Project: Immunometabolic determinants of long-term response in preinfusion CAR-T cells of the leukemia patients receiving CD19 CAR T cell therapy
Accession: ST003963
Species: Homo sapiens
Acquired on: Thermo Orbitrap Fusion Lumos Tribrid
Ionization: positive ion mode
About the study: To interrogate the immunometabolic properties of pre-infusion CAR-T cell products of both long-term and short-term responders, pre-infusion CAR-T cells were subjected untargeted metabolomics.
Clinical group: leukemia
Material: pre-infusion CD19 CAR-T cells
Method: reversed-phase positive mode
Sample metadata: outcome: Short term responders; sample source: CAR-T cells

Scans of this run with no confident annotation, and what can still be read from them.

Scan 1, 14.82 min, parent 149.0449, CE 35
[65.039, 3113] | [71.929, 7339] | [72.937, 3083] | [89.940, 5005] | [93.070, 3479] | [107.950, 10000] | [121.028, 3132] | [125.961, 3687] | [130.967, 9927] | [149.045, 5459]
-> Tentative composition C5H9O5+. This spectrum alone may not be enough to confirm it. Some main peaks are unassigned, so the spectrum may be mixed.

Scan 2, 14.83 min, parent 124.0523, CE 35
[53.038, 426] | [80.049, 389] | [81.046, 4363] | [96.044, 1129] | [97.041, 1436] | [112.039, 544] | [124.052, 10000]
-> Mass differences fit HCN to 97.041, HNCO to 81.046. Small ions: 96.044 C5H6NO+, 80.049 C5H6N+, 53.038 C4H5+. Formula: undetermined. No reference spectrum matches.

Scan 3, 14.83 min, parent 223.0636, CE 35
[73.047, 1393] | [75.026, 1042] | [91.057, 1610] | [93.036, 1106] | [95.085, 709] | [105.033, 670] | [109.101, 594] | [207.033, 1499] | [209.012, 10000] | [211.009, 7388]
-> Small ions: 95.085 C7H11+. Formula: undetermined. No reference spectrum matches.
